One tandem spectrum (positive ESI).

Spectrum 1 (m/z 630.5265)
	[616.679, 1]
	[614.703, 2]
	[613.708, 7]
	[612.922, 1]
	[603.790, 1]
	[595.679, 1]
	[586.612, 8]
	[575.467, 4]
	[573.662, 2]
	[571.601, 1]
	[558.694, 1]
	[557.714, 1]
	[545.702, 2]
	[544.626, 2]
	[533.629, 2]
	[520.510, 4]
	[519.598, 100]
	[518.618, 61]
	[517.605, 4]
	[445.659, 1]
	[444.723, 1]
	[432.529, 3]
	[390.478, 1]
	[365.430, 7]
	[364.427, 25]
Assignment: Reads as inorganic or metal-containing ion. tR 2260 s.

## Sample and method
Organism or sample type: Homo sapiens
MS platform: LTQ Orbitrap Velos
Sample metadata: method: lipidomics LC-MS/MS positive mode, HSS T3 column, LTQ Orbitrap Velos; treatment: mock infection; time: 0 h; material: primary human airway epithelial cells
Dataset: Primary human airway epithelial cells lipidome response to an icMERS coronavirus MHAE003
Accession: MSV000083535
